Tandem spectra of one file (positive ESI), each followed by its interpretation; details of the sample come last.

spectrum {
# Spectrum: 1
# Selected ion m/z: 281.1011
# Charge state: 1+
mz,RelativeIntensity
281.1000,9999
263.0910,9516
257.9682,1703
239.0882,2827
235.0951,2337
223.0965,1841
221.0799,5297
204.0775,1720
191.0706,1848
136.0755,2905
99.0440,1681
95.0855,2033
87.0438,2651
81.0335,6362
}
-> Neutral losses: H2O to 263.0910, CH2O2 to 235.0951, C2H4O2 to 221.0799. Small ions: 136.0755 C8H10NO+, 99.0440 C5H7O2+, 95.0855 C7H11+, 87.0438 C4H7O2+, 81.0335 C5H5O+. Possible markers: 136.0755 (tyrosine immonium). Retention time: 38 s.

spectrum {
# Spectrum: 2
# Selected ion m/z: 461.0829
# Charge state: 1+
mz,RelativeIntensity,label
305.0949,238,
265.0721,854,
264.0687,9999,C13H14NO3S+
263.0609,649,
199.0990,501,
171.1043,213,
155.0160,3772,C7H7O2S+
124.0393,558,C6H6NO2+
119.0603,888,C7H7N2+
109.0643,1136,C7H9O+
109.0522,3115,C6H7NO+•
91.0540,561,C7H7+
80.0495,194,
65.0386,195,
}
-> Tentatively Pergafast 201, Cc1ccc(S(=O)(=O)NC(=O)Nc2cccc(OS(=O)(=O)c3ccc(C)cc3)c2)cc1 (C21H20N2O6S2, [M+H]+). Class: Benzene and substituted derivatives. (p = 0.65). Retention time: 366 s.
Ranked candidates for C21H20N2O6S2 [M+H]+: 65% Pergafast 201, Cc1ccc(S(=O)(=O)NC(=O)Nc2cccc(OS(=O)(=O)c3ccc(C)cc3)c2)cc1 | 35% not listed

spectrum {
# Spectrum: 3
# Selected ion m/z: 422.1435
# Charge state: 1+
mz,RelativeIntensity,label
405.1178,5239,C20H21O9+ (loss of NH3)
291.0865,1418,C15H15O6+
265.0702,9999,C13H13O6+
247.0587,2273,
219.0650,9779,C12H11O4+
209.0440,5527,C10H9O5+
191.0701,5131,C11H11O3+
181.0493,1921,C9H9O4+
177.0183,3659,C9H5O4+
175.0754,3130,C11H11O2+
165.0545,1720,C9H9O3+
139.0388,3227,C7H7O3+
137.0597,2990,C8H9O2+
123.0443,2417,C7H7O2+
}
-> Ion formula probably C20H24NO9+. (p = 0.79). Retention time: 152 s.

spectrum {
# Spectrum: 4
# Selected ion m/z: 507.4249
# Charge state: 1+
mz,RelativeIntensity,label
428.3424,446,
427.3389,2445,
257.2474,948,C16H33O2+
199.2056,732,C13H27O+
117.0909,2737,C6H13O2+
101.0962,463,C6H13O+
99.1168,822,C7H15+
89.0596,906,
85.1011,9408,C6H13+
83.0855,511,C6H11+
71.0856,9999,C5H11+
59.0494,7514,C3H7O+
57.0702,9281,C4H9+
57.0338,606,C3H5O+
}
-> Likely formula C28H58O7 ([M+H]+, ion C28H59O7+). (p = 0.77). Retention time: 519 s.
Ranked candidates for C28H58O7 [M+H]+: 19% CCCCCCCCCCCCCOCC(C)OCC(C)OCC(C)OCCOCCOCCO | 16% CCCCCCCCCCCCOCC(C)OCC(C)OCC(C)OCC(C)OCCOCCO | 4% CCCCCCCCCCCCCCOCC(C)OCC(C)OCCOCCOCCOCCO | 61% not listed

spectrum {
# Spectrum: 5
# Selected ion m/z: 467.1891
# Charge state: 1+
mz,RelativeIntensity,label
467.1877,9999,C21H32NaO10+ (precursor)
449.1786,543,C21H30NaO9+ (loss of H2O)
420.9445,63,
305.1363,100,C15H22NaO5+
287.1244,395,C15H20NaO4+
155.0331,110,C7H7O4+
153.0181,1082,C7H5O4+
137.0595,116,C8H9O2+
133.0494,98,C5H9O4+
127.0385,102,C6H7O3+
123.0437,91,C7H7O2+
97.0282,96,C5H5O2+
87.0443,63,C4H7O2+
85.0285,91,C4H5O2+
}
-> Ion formula probably C21H32NaO10+. (p = 0.86). Retention time: 37 s.

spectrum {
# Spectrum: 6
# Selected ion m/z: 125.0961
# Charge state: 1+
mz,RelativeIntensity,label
125.0963,9999,C8H13O+ (precursor)
108.0442,1341,
107.0854,4624,C8H11+ (loss of H2O)
98.0601,1222,
97.0647,2641,C6H9O+ (loss of C2H4)
97.0283,1837,
84.9597,2394,
84.0443,922,
83.0491,4182,C5H7O+ (loss of C3H6)
81.0698,2242,C6H9+ (loss of C2H4O)
80.0494,1338,
79.0542,2256,C6H7+ (loss of C2H6O)
69.0336,1952,C4H5O+ (loss of C4H8)
55.0546,1434,C4H7+ (loss of C4H6O)
}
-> Likely formula C8H12O ([M+H]+, ion C8H13O+). (p = 0.86). Retention time: 187 s.
Ranked candidates for C8H12O [M+H]+: 25% 2-butylfuran, CCCCc1ccco1 | 8% octa-3,4-dien-2-one, CCCC=C=CC(C)=O | 6% 2,3-Dimethyl-2-cyclohexen-1-one, CC1=C(C)C(=O)CCC1 | 61% not listed

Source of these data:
Source given for the study: built environment
Acquired on: Q Exactive
Preparation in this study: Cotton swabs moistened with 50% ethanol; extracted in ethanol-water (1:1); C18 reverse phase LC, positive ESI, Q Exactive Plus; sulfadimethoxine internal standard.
Extract: 50% ethanol
Method: C18 positive ESI Q Exactive Plus
Material: metal surface swab
Setting: office building
Surface location: garbage_can
Project: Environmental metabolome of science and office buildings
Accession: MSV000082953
